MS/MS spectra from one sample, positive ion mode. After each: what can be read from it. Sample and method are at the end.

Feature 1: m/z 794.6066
ms2 = [(653.5417, 1.00), (91.0549, 0.22, "C7H7+"), (67.0551, 0.18, "C5H7+"), (57.0709, 0.16, "C4H9+"), (79.0550, 0.15, "C6H7+"), (81.0706, 0.14, "C6H9+"), (95.0861, 0.13, "C7H11+"), (184.0734, 0.12, "C5H15NO4P+"), (652.5383, 0.11), (71.0864, 0.10, "C5H11+"), (93.0705, 0.10, "C7H9+"), (105.0704, 0.08, "C8H9+"), (651.5346, 0.07, "C36H76O7P+ loss of C10H9N"), (117.0704, 0.07, "C9H9+"), (92.0582, 0.06), (131.0858, 0.06, "C10H11+"), (119.0859, 0.05, "C9H11+"), (85.1019, 0.05, "C6H13+"), (69.0707, 0.05, "C5H9+"), (109.1015, 0.04, "C8H13+"), (82.0740, 0.04), (80.0583, 0.04), (68.0584, 0.04), (96.0894, 0.04), (106.0736, 0.03), (97.1018, 0.03), (129.0705, 0.03), (86.0971, 0.03)]
Assignment: Likely the lipid PC O-38:5 (C46H84NO7P, [M+H]+). A better scan would help confirm this. (p = 0.88) The spectrum may be mixed. Retention time: 493 s. CE 40.

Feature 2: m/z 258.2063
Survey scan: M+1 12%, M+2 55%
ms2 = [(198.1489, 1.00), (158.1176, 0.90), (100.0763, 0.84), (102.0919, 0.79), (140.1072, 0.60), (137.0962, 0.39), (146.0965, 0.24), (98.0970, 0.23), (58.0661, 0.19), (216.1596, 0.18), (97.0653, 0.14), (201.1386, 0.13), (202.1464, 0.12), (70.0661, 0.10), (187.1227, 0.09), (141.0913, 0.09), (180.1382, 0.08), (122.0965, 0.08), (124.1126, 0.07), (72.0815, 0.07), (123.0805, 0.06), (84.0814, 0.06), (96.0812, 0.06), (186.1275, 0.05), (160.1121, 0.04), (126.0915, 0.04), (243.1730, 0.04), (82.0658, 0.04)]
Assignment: Neutral losses: C3H6 to 216.1596. Formula candidates: C14H28NO3+ 0.77. Top candidate: [M+H]+ of C14H27NO3. Assuming C14H28NO3+: assigned ions: 216.1596 C11H22NO3+, 198.1489 C11H20NO2+, 160.1121 C11H14N+, 158.1176 C8H16NO2+, 141.0913 C8H13O2+, 140.1072 C8H14NO+, 137.0962 C9H13O+, 126.0915 C7H12NO+, 124.1126 C8H14N+, 123.0805 C8H11O+, 102.0919 C5H12NO+, 100.0763 C5H10NO+, 98.0970 C6H12N+, 97.0653 C6H9O+, 96.0812 C6H10N+, 84.0814 C5H10N+, 72.0815 C4H10N+, 70.0661 C4H8N+, 58.0661 C3H8N+. Retention time: 494 s. CE 40.

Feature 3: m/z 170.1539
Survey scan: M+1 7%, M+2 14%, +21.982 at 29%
ms2 = [(70.0660, 1.00, "C4H8N+ loss of C6H12O"), (128.1073, 0.50, "C7H14NO+ loss of C3H6"), (170.1529, 0.15, "C10H20NO+ precursor"), (58.0661, 0.14, "C3H8N+ loss of C7H12O"), (110.0970, 0.09, "C7H12N+ loss of C3H8O"), (153.1388, 0.09), (112.0761, 0.07, "C6H10NO+ loss of C4H10"), (98.0970, 0.07, "C6H12N+ loss of C4H8O"), (56.0505, 0.07, "C3H6N+ loss of C7H14O"), (85.0767, 0.06), (74.0609, 0.06, "C3H8NO+ loss of C7H12"), (113.1078, 0.06), (84.0815, 0.05, "C5H10N+ loss of C5H10O"), (71.0500, 0.05, "C4H7O+ loss of C6H13N"), (112.1126, 0.05, "C7H14N+ loss of C3H6O"), (72.0817, 0.05, "C4H10N+ loss of C6H10O"), (96.0814, 0.05, "C6H10N+ loss of C4H10O"), (86.0800, 0.04), (152.1076, 0.04), (110.0607, 0.04), (82.0659, 0.04), (98.0607, 0.03), (86.0972, 0.03), (55.0553, 0.03), (83.0499, 0.03), (72.0452, 0.03), (128.0710, 0.02), (111.0922, 0.02)]
Assignment: Likely formula C10H19NO ([M+H]+, ion C10H20NO+). (p = 0.73). Retention time: 497 s. CE 40.

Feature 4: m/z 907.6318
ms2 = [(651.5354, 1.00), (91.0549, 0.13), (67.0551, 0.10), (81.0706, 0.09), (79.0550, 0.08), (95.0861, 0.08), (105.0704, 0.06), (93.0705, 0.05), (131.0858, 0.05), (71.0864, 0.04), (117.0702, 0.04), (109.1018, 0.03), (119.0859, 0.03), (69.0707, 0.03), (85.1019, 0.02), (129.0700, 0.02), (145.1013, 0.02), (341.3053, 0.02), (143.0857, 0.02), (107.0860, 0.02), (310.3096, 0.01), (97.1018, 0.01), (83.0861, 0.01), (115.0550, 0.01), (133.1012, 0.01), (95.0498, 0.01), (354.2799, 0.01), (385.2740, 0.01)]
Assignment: Small ions: 105.0704 C8H9+, 95.0861 C7H11+, 93.0705 C7H9+, 91.0549 C7H7+, 81.0706 C6H9+, 79.0550 C6H7+, 67.0551 C5H7+. The spectrum may be mixed. Retention time: 497 s. CE 40.

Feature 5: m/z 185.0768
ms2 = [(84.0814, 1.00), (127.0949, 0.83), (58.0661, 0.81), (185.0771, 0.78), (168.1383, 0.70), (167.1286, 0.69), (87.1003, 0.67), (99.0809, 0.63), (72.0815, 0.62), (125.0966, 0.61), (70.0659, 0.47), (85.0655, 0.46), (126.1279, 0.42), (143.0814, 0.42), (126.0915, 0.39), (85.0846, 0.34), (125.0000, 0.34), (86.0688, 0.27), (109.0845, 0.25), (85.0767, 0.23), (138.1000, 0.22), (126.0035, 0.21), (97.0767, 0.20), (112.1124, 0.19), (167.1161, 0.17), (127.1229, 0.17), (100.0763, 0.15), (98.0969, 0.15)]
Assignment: Composition C5H15NO4P+; not identified further. What was isolated is the M+1 isotope of that ion. The spectrum may be mixed. Retention time: 498 s. CE 40.

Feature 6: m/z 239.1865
ms2 = [(58.0661, 1.00, "C3H8N+ loss of C9H15N3O"), (182.1537, 0.53), (239.1866, 0.51, "C12H23N4O+ precursor"), (84.0815, 0.41, "C5H10N+ loss of C7H13N3O"), (125.0963, 0.26, "C8H13O+ loss of C4H10N4"), (85.0768, 0.22, "C4H9N2+ loss of C8H14N2O"), (70.0660, 0.20, "C4H8N+ loss of C8H15N3O"), (179.1175, 0.16), (98.0971, 0.15, "C6H12N+ loss of C6H11N3O"), (72.0816, 0.14, "C4H10N+ loss of C8H13N3O"), (139.1119, 0.13, "C9H15O+ loss of C3H8N4"), (137.1072, 0.12, "C8H13N2+ loss of C4H10N2O"), (124.1125, 0.11, "C8H14N+ loss of C4H9N3O"), (171.1241, 0.11, "C7H15N4O+ loss of C5H8"), (56.0505, 0.11, "C3H6N+ loss of C9H17N3O"), (167.1175, 0.11), (138.1278, 0.10, "C9H16N+ loss of C3H7N3O"), (178.1595, 0.10), (108.0811, 0.10, "C7H10N+ loss of C5H13N3O"), (164.1433, 0.09, "C11H18N+ loss of CH5N3O"), (122.0966, 0.09), (99.0923, 0.09, "C5H11N2+ loss of C7H12N2O"), (121.1013, 0.09, "C9H13+ loss of C3H10N4O"), (113.1076, 0.09, "C6H13N2+ loss of C6H10N2O"), (95.0861, 0.08, "C7H11+ loss of C5H12N4O"), (140.1069, 0.08, "C8H14NO+ loss of C4H9N3"), (182.1379, 0.08), (135.0913, 0.08)]
Assignment: Tentative composition C12H23N4O+. This ion alone may not settle the call. (p = 0.65) The spectrum may be mixed. Retention time: 499 s. CE 40.

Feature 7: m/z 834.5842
ms2 = [(184.0734, 1.00, "C5H15NO4P+"), (86.0971, 0.30, "C5H12N+"), (125.0001, 0.21, "C2H6O4P+"), (60.0817, 0.06, "C3H10N+"), (98.9847, 0.04), (71.0738, 0.04), (104.1075, 0.02)]
Assignment: Tentatively the lipid PC 36:2;O3 (C44H84NO11P, [M+H]+). (p = 0.53) The spectrum may be mixed. Retention time: 500 s. CE 40.

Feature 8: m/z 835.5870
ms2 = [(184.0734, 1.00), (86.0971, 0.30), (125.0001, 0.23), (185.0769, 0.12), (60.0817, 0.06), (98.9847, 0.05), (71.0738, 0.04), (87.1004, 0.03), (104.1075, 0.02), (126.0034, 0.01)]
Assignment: Tentative composition C47H82N2O8P+. The spectrum may be mixed. Retention time: 501 s. CE 40.

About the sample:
Species: Mus musculus
Instrument: Thermo Q Exactive Plus Orbitrap
Method: positive ion mode, reversed phase C18
Time: 8 weeks post-surgery
Treatment: sham surgery (control)
Material: heart
Genotype: Fgf21 floxed control (wild type)
This injection: sample source: Heart
Dataset: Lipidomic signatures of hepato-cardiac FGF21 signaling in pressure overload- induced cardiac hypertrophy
